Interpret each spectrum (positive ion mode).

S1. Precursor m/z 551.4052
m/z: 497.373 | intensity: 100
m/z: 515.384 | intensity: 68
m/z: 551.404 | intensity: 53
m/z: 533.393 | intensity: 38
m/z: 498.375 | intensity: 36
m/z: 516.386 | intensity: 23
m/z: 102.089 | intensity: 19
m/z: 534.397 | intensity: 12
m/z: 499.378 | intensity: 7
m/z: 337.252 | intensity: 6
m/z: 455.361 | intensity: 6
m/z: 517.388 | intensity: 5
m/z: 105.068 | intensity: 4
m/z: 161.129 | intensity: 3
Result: Ion C31H55N2O6+, likely [M+H]+ of C31H54N2O6; structure open. Confidence 0.86. RT = 900 s.
Peaks:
  105.068 C8H9+
  455.361 C29H47N2O2+
  497.373 C31H49N2O3+
  515.384 C31H51N2O4+
  533.393 C31H53N2O5+
  551.404 C31H55N2O6+ (precursor)
Structure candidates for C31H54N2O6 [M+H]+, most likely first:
  0.49 Murecholamide, CC(=O)N(O)CCCCCNC(=O)CCC(C)C1CCC2C3C(O)CC4CC(O)CCC4(C)C3CC(O)C12C
  0.51 other

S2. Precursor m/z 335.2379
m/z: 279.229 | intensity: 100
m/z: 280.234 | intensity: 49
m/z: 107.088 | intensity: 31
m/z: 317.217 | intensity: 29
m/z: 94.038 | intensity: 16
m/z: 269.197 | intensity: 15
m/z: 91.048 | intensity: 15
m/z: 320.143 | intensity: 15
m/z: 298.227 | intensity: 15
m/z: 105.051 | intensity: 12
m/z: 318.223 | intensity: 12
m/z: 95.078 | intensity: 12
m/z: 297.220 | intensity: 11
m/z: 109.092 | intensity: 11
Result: Best ion formula, uncertain: C24H31O+. Another ion of the same compound would help confirm this. Much of the strong signal is not assigned to this ion. RT = 906 s

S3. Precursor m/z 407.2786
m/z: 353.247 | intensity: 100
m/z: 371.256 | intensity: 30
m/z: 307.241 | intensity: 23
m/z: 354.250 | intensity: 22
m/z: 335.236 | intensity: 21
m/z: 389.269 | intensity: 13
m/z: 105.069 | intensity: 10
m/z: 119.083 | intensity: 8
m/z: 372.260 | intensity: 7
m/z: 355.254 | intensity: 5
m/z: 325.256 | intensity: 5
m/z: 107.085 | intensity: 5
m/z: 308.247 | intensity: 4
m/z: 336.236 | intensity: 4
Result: Tentatively 3-alpha-7-beta-12-keto, CC(CCC(=O)O)C1CCC2C3C(O)CC4CC(O)CCC4(C)C3CC(=O)C12C (C24H38O5, [M+H]+). Class: Steroids and steroid derivatives. Confidence 0.52. RT = 908 s.
Peaks:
  105.069 C8H9+
  107.085 C8H11+
  119.083 C9H11+
  307.241 C23H31+
  335.236 C24H31O+
  353.247 C24H33O2+
  371.256 C24H35O3+
  389.269 C24H37O4+
Structure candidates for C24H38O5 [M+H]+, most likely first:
  0.52 3-alpha-7-beta-12-keto, CC(CCC(=O)O)C1CCC2C3C(O)CC4CC(O)CCC4(C)C3CC(=O)C12C
  0.04 3alpha,12beta-Dihydroxy-11-oxo-5beta-cholan-24-oic Acid, CC(CCC(=O)O)C1CCC2C3CCC4CC(O)CCC4(C)C3C(=O)C(O)C12C
  0.03 3alpha,9alpha-Dihydroxy-11-oxo-5beta-cholan-24-oic Acid, CC(CCC(=O)O)C1CCC2C3CCC4CC(O)CCC4(C)C3(O)C(=O)CC12C
  0.03 CC(CCC(=O)O)C1CCC2C3C(O)C(=O)C4CC(O)CCC4(C)C3CCC12C
  0.38 other

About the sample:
Species: Streptomyces fradiae
Mass spectrometer: micrOTOF-Q II
Study design: Marine bacteria isolates were grown in A1 liquid medium and extracted with ethyl acetate for molecular networking. Isolates are annotated with insecticidal and cytotoxic activity and origin.
Insecticidal activity class: A
Extract: ethyl acetate
Method: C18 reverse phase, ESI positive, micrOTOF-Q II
Material: bacterial culture extract
Medium: A1 liquid medium
Study: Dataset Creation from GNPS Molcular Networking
